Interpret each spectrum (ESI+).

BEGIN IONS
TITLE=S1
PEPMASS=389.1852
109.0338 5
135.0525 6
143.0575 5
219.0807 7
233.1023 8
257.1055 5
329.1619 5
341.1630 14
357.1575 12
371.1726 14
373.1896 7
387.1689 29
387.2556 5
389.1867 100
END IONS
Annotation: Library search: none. No confident formula. Losses from the precursor: CH4O to 357.1575. It comes off at 62 s.

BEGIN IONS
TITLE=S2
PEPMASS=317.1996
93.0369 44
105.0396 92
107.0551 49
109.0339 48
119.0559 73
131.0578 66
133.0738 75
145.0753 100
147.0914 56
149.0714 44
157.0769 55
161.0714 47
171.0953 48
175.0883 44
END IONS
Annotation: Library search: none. No confident formula. Small ions: 147.0914 C9H11N2+. It comes off at 67 s.

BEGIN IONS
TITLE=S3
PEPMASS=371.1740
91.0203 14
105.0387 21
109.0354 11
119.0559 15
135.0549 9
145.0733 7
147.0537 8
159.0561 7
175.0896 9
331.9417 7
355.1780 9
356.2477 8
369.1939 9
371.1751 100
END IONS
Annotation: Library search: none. No confident formula. Small ions: 135.0549 C7H7N2O+. It comes off at 57 s.

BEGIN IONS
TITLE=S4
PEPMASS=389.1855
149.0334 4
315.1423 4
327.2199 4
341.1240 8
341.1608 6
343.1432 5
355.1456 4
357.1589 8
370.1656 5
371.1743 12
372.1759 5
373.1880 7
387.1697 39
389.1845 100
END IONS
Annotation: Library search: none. No confident formula. Losses from the precursor: H2O to 371.1743, CH4O to 357.1589, C2H6O to 343.1432. It comes off at 66 s.

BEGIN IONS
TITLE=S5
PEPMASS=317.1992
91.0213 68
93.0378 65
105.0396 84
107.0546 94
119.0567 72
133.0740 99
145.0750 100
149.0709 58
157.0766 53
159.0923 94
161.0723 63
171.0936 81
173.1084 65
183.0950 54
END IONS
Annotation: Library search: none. No confident formula. Small ions: 157.0766 C10H9N2+. It comes off at 71 s.

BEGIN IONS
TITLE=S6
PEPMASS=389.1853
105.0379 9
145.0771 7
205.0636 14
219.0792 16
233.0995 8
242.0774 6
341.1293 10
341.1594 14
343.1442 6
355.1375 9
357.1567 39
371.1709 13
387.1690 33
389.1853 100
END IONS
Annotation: Ion formula probably C24H25N2O3+. This scan alone may not settle the call. It comes off at 54 s.

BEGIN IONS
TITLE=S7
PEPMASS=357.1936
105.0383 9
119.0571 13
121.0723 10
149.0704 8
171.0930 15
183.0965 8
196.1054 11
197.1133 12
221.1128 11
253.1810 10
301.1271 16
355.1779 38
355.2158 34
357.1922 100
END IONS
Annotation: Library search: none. No confident formula. It comes off at 68 s.

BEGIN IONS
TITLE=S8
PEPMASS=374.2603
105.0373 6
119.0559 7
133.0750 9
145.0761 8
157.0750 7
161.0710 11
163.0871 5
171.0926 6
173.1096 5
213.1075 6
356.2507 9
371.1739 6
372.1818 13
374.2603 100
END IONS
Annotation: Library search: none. No confident formula. Small ions: 145.0761 C9H9N2+. It comes off at 58 s.

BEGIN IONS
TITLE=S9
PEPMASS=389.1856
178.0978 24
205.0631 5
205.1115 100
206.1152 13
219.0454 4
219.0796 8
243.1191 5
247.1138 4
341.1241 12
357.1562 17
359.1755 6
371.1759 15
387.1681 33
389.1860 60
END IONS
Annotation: Ion formula probably C24H25N2O3+. This scan alone may not settle the call. It comes off at 59 s.

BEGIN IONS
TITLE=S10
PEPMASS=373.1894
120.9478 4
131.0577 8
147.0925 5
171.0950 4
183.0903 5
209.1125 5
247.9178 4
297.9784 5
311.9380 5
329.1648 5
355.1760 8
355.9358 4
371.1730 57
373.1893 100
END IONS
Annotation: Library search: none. No confident formula. It comes off at 70 s.

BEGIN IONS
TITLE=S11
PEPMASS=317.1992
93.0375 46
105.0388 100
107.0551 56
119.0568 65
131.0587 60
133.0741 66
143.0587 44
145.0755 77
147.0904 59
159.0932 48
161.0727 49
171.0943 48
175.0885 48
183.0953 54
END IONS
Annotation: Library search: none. No confident formula. Small ions: 145.0755 C9H9N2+. It comes off at 69 s.

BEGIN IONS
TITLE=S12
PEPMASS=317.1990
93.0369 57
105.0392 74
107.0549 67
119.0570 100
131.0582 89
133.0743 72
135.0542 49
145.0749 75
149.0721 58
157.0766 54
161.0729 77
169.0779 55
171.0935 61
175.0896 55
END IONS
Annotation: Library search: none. No confident formula. Small ions: 157.0766 C10H9N2+. It comes off at 66 s.

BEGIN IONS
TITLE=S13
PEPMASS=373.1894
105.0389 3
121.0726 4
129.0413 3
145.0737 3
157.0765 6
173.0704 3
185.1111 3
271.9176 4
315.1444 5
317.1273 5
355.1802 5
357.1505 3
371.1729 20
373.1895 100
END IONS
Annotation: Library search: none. No confident formula. Small ions: 157.0765 C10H9N2+. It comes off at 46 s.

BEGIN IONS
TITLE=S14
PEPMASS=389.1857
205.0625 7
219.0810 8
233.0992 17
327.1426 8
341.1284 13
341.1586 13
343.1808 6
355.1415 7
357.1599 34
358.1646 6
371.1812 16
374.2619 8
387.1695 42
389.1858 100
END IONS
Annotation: Ion formula probably C24H25N2O3+. This scan alone may not settle the call. It comes off at 56 s.

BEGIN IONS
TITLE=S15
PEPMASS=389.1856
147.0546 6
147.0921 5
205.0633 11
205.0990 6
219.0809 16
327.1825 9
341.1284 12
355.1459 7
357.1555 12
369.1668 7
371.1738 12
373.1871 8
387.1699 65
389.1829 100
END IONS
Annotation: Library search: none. No confident formula. Losses from the precursor: H2O to 371.1738. Small ions: 147.0921 C9H11N2+. It comes off at 68 s.

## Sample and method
Species: Sarcophyton trocheliophorum
Acquired on: maXis
Sample metadata: method: C18 reverse phase, ESI positive, maXis; material: soft coral crude extract; setting: Short Drop-Off; extract: dichloromethane-methanol (1:1); latitude and longitude as deposited: 7.27 N, 134.53 E
Dataset: Sarcophyton coral samples from Palau
Keywords: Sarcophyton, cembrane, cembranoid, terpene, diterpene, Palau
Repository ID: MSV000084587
